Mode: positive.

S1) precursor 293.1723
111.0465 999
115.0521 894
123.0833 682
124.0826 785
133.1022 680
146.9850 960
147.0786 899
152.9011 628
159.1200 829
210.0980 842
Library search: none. Formula: undetermined. Eluted at 1968 s.

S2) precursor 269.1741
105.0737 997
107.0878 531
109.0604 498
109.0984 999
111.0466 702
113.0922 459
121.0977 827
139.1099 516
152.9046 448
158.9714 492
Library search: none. Formula: undetermined. Low-mass fragments fit 121.0977 C4H13N2O2+. Eluted at 1972 s.

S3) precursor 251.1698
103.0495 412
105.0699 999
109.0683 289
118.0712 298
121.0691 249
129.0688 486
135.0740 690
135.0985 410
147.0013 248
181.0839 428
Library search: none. Formula: undetermined. Eluted at 1973 s.

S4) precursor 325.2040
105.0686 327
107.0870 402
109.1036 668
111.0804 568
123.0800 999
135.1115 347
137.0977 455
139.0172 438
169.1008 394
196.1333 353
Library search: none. Formula: undetermined. Low-mass fragments fit 111.0804 C7H11O+. Eluted at 1974 s.

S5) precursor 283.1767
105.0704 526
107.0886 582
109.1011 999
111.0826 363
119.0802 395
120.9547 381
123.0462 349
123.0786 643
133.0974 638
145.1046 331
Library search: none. Formula: undetermined. Low-mass fragments fit 133.0974 C5H13N2O2+, 109.1011 C8H13+, 105.0704 C8H9+. Eluted at 1976 s.

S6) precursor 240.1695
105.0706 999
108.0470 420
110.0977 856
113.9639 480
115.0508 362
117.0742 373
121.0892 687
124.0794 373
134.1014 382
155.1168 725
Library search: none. Formula: undetermined. Low-mass fragments fit 115.0508 C4H7N2O2+. Eluted at 1977 s.

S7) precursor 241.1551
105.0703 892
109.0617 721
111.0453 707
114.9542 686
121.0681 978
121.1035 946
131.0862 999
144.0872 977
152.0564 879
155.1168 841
Best ion formula, uncertain: C12H21N2O3+. A better scan would help confirm this. Much of the strong signal is not assigned to this ion. Eluted at 1981 s.

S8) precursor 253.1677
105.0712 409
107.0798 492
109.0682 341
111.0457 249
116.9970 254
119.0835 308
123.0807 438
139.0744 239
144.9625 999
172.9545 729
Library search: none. Formula: undetermined. Eluted at 1982 s.

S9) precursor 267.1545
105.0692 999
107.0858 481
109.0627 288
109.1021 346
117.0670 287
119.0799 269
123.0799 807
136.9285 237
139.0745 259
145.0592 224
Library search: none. Formula: undetermined. Low-mass fragments fit 107.0858 C8H11+. Eluted at 1983 s.

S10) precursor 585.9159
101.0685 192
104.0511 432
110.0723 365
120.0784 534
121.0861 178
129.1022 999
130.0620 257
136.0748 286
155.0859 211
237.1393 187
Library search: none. Formula: undetermined. Low-mass fragments fit 155.0859 C12H11+, 129.1022 C6H13N2O+, 121.0861 C5H13O3+. Eluted at 1990 s.

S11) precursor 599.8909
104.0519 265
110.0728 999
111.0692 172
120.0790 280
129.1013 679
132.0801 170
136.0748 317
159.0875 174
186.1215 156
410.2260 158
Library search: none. Formula: undetermined. Eluted at 1991 s.

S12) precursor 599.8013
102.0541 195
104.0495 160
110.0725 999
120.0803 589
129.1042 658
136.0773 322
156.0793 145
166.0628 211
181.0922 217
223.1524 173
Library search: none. Formula: undetermined. Low-mass fragments fit 104.0495 C7H6N+. Eluted at 1993 s.

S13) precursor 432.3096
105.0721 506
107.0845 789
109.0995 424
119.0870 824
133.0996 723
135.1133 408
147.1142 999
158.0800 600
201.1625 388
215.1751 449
Best ion formula, uncertain: C26H42NO4+. A better scan would help confirm this. Much of the strong signal is not assigned to this ion. Eluted at 1998 s.

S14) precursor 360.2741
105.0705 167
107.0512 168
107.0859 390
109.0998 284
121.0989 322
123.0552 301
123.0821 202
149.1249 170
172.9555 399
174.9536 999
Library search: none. Formula: undetermined. Low-mass fragments fit 123.0552 C6H7N2O+, 107.0859 C8H11+, 105.0705 C8H9+. Eluted at 2003 s.

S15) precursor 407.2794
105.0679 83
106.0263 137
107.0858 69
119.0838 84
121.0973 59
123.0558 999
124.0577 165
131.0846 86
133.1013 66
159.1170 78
Best ion formula, uncertain: C24H39O5+. This ion alone may not settle the call. Much of the strong signal is not assigned to this ion. Eluted at 2005 s.

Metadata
Listed for the study as a whole: rat, mouse
MS platform: 6530 QTOF/MS
Preparation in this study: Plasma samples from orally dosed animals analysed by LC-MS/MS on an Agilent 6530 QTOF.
This injection: time: 2 h; material: plasma
Project: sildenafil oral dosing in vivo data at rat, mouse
Tags: sildenafil, in vivo, oral dosing, rat, mouse
